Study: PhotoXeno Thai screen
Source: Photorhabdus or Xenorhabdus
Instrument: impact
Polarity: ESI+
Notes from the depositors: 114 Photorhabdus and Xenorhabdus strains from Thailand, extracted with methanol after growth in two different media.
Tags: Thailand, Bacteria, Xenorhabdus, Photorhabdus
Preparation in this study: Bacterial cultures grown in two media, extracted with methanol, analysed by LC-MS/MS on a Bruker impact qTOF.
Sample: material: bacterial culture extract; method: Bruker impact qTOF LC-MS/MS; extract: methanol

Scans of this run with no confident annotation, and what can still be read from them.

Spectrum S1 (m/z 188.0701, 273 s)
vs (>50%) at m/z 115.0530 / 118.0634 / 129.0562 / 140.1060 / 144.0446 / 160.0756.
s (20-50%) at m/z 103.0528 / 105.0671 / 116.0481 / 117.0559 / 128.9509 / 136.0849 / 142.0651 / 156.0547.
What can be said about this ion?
The ion is C11H10NO2+. Some main peaks are unassigned, so the spectrum may be mixed.

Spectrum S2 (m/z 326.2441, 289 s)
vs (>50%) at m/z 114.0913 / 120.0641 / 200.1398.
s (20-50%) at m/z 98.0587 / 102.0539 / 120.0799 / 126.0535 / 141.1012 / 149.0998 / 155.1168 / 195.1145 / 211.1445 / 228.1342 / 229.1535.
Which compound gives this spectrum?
Small ions: 120.0641 C4H10NO3+, 102.0539 C4H8NO2+.

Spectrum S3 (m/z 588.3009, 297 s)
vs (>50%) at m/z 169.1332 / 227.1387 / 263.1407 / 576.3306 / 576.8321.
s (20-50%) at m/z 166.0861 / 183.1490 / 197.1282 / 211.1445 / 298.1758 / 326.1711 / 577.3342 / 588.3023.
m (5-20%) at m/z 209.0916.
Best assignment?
C29H42N5O8+; most likely C29H41N5O8 as [M+H]+. No structure assigned. A better scan would help confirm this.
Candidates for C29H41N5O8 [M+H]+, with the chance of each: CC(C)C(NC(=O)C1CCCN1)C(=O)NC(CCC(=O)O)C(=O)N1CCCC1C(=O)NC(Cc1ccccc1)C(=O)O, p=44% | something else, p=56%

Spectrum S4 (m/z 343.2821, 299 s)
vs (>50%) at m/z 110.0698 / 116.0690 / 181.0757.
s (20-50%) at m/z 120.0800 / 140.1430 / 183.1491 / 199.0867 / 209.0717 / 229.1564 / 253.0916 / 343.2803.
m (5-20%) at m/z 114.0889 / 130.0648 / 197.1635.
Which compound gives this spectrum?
Ion formula probably C16H35N6O2+. A better scan would help confirm this.

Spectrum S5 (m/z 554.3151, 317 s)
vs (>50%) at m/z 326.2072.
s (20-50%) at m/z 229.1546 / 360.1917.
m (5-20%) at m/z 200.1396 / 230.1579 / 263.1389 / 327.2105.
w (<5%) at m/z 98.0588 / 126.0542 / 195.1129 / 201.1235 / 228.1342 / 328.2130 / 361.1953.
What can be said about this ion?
C26H44N5O8+; most likely C26H43N5O8 as [M+H]+. No structure assigned. Likely class: Polypeptides. A better scan would help confirm this.
Candidates for C26H43N5O8 [M+H]+, with the chance of each: CCC(C)C(NC(=O)C1CCCN1C(=O)C1CCCN1C(=O)C(NC(=O)C(N)CC(=O)O)C(C)CC)C(=O)O (in silico), p=7% | CCC(C)C(NC(=O)C(N)CC(=O)O)C(=O)N1CCCC1C(=O)N1CCCC1C(=O)NC(CC(C)C)C(=O)O (in silico), p=3% | something else, p=90%

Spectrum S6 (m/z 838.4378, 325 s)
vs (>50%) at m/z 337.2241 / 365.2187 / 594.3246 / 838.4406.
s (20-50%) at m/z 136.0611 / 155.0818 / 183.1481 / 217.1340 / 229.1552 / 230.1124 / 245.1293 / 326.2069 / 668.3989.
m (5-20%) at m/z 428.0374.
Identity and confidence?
C41H60N9O10+; most likely C41H59N9O10 as [M+H]+. No structure assigned. Likely class: Peptidomimetics. A better scan would help confirm this.
Candidates for C41H59N9O10 [M+H]+, with the chance of each: CCC(C)C(NC(=O)C1CCCN1C(=O)CNC(=O)C1CCCN1C(=O)C(Cc1ccccc1)NC(=O)C1CCCN1)C(=O)N1CCCC1C(=O)NC(CC(N)=O)C(=O)O, p=46% | CC(C)CC(NC(=O)C1CCCN1C(=O)CNC(=O)C1CCCN1C(=O)C(Cc1ccccc1)NC(=O)C1CCCN1)C(=O)N1CCCC1C(=O)NC(CC(N)=O)C(=O)O (in silico), p=4% | something else, p=50%

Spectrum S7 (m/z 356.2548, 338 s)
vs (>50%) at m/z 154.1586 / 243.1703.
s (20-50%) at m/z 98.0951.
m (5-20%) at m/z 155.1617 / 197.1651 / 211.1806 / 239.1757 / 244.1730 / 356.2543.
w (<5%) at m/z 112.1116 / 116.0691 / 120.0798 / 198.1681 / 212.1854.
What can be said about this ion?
C18H34N3O4+; most likely C18H33N3O4 as [M+H]+. No structure assigned.

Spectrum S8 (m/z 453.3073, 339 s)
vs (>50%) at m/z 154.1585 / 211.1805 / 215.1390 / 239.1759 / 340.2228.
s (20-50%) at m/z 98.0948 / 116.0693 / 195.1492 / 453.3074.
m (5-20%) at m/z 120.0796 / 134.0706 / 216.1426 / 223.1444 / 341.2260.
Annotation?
C23H41N4O5+; most likely C23H40N4O5 as [M+H]+. No structure assigned.

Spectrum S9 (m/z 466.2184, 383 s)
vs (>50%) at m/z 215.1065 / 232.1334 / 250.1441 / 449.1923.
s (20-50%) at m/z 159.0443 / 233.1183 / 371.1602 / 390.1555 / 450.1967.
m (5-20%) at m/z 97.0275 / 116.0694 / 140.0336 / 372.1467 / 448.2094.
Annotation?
[M+NH4]+ of C22H28N2O8; a weak lead is CC(=O)NC1CC(=O)OC1C(O)C(=O)NC(CC(C)C)C1Cc2cccc(O)c2C(=O)O1 or something close to it.
Candidates, with the chance of each: CC(=O)NC1CC(=O)OC1C(O)C(=O)NC(CC(C)C)C1Cc2cccc(O)c2C(=O)O1 as [M+NH4]+, p=38% | CC(=O)NC(CC(N)=O)C(O)C(O)C(=O)NC(CC(C)C)C1Cc2cccc(O)c2C(=O)O1 as [M+H]+, p=14% | something else, p=48%

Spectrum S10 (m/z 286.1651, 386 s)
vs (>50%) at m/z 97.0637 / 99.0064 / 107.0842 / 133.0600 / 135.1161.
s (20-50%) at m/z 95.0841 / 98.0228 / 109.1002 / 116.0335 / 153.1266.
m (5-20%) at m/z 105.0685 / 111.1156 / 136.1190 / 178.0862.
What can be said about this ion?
Ion formula probably C14H24NO5+. Another ion of the same compound would help confirm this.

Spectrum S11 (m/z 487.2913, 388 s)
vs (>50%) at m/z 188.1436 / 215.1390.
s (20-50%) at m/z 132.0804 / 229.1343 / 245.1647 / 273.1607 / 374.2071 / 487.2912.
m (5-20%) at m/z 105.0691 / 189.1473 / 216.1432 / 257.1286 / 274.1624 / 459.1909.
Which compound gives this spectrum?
C26H39N4O5+; most likely C26H38N4O5 as [M+H]+. No structure assigned.

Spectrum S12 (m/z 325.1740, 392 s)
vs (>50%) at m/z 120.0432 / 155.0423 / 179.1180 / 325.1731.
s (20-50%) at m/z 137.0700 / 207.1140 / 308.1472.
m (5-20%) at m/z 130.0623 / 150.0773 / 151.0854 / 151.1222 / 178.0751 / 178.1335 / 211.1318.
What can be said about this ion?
C14H26N2NaO5+; most likely C14H26N2O5 as [M+Na]+. No structure assigned. A better scan would help confirm this.
Candidates for C14H26N2O5 [M+Na]+, with the chance of each: 3-hydroxydecanoyl asparagine, CCCCCCCC(O)CC(=O)NC(CC(N)=O)C(=O)O (in silico), p=11% | something else, p=89%

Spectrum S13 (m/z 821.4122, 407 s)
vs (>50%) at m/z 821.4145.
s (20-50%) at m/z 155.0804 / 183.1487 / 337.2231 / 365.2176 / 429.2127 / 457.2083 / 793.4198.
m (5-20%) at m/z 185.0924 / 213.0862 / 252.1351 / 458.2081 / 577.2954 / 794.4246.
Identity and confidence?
C41H57N8O10+; most likely C41H56N8O10 as [M+H]+. No structure assigned.

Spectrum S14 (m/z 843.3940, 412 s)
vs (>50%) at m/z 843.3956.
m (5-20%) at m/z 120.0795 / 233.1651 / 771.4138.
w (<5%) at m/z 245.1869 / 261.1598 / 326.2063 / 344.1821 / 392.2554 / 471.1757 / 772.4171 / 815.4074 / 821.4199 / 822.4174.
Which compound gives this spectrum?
C41H56N8NaO10+; most likely C41H56N8O10 as [M+Na]+. No structure assigned. Another ion of the same compound would help confirm this.

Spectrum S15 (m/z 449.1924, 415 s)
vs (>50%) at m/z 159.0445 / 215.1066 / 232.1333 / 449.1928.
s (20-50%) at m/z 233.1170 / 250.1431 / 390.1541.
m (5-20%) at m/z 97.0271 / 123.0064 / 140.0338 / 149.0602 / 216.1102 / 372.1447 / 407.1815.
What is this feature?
[M+H]+ of C22H28N2O8; a weak lead is CC(=O)NC1CC(=O)OC1C(O)C(=O)NC(CC(C)C)C1Cc2cccc(O)c2C(=O)O1 or something close to it.
Candidates for C22H28N2O8 [M+H]+, with the chance of each: CC(=O)NC1CC(=O)OC1C(O)C(=O)NC(CC(C)C)C1Cc2cccc(O)c2C(=O)O1, p=42% | something else, p=58%

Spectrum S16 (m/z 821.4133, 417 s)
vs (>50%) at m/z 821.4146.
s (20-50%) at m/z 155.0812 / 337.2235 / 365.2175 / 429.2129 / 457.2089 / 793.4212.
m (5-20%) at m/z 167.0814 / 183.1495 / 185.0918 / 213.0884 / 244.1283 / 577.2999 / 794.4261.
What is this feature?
C41H57N8O10+; most likely C41H56N8O10 as [M+H]+. No structure assigned.

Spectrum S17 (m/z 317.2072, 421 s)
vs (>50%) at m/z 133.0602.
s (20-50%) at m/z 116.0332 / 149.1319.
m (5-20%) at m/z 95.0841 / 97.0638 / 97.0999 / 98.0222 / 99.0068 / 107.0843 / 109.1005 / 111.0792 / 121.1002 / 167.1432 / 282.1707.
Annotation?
Ranked ion formulas (unconfirmed): C15H29N2O5+ (score 0.10, explains 91%). Small ions: 116.0332 C4H6NO3+, 97.0999 C7H13+.

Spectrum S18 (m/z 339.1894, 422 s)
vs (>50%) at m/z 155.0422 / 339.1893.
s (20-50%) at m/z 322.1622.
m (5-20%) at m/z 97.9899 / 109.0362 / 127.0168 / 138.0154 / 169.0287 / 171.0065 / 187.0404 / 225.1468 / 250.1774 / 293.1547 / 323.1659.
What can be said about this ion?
C15H28N2NaO5+; most likely C15H28N2O5 as [M+Na]+. No structure assigned. A better scan would help confirm this.
Candidates for C15H28N2O5 [M+Na]+, with the chance of each: 3-hydroxyundecanoyl asparagine, CCCCCCCCC(O)CC(=O)NC(CC(N)=O)C(=O)O (in silico), p=10% | something else, p=90%

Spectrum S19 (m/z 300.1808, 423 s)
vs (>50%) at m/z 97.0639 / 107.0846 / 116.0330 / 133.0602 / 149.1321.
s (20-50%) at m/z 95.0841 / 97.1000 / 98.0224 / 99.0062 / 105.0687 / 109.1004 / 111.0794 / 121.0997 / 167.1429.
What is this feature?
Ion formula probably C15H26NO5+. A better scan would help confirm this.

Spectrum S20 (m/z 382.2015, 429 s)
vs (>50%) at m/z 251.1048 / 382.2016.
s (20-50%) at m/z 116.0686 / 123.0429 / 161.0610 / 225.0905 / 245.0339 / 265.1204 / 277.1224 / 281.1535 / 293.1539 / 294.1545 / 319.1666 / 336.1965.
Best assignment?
Mass differences fit CH2O2 to 336.1965. Small ions: 116.0686 C5H10NO2+.

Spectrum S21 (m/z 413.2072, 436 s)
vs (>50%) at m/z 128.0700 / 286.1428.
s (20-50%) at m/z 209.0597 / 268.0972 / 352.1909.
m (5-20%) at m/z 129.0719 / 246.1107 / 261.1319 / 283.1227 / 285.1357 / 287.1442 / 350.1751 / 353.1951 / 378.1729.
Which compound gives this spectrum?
Ion formula probably C23H29N2O5+.

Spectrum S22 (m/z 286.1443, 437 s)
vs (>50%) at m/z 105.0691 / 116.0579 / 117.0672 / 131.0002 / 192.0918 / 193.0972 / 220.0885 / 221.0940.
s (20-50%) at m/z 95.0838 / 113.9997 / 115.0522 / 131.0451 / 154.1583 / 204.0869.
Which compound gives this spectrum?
Ion formula probably C17H20NO3+. A better scan would help confirm this. Some main peaks are unassigned, so the spectrum may be mixed.

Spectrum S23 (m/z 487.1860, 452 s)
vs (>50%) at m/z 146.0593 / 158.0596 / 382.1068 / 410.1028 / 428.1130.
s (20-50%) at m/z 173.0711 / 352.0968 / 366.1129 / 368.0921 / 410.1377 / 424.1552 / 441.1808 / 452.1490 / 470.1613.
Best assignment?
C28H27N2O6+; most likely C28H26N2O6 as [M+H]+. No structure assigned.

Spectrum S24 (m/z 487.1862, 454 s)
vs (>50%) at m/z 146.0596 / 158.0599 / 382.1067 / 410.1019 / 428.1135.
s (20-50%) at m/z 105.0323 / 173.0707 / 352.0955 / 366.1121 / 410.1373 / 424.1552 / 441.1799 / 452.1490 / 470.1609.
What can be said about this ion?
C28H27N2O6+; most likely C28H26N2O6 as [M+H]+. No structure assigned.

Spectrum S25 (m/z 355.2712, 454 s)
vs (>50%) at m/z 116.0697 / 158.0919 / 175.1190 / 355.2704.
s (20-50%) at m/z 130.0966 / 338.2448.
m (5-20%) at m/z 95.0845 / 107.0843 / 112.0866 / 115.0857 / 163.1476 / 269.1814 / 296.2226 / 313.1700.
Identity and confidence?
C18H35N4O3+; most likely C18H34N4O3 as [M+H]+. No structure assigned. A better scan would help confirm this.

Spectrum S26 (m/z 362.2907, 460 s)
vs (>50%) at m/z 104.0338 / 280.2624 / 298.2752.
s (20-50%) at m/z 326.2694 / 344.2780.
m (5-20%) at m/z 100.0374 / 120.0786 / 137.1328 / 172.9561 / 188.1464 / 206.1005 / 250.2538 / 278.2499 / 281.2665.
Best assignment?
Ranked ion formulas (unconfirmed): C19H40NO5+ (score 0.71, explains 74%). The first would be C19H39NO5 as [M+H]+. Mass differences fit H2O to 344.2780, 2 H2O to 326.2694, CH2O2 + H2O to 298.2752. Small ions: 137.1328 C10H17+.

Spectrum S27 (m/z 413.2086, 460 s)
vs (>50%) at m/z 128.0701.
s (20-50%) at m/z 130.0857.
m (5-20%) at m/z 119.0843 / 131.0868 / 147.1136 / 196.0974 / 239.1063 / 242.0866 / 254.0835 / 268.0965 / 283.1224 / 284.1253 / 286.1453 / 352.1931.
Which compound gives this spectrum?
Ranked ion formulas (unconfirmed): C20H33N2O5S+ (score 0.51, explains 93%). The first would be C20H32N2O5S as [M+H]+.

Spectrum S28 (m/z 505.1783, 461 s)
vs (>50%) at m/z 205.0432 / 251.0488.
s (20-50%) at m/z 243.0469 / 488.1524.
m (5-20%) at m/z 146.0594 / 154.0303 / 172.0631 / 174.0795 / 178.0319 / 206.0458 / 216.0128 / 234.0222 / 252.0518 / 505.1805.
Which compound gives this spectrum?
C28H29N2O5S+; most likely C28H28N2O5S as [M+H]+. No structure assigned.

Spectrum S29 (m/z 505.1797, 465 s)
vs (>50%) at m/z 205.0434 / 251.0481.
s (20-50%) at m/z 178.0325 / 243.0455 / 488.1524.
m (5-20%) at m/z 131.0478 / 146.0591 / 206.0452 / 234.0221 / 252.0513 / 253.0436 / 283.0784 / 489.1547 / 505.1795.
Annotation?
C28H29N2O5S+; most likely C28H28N2O5S as [M+H]+. No structure assigned.
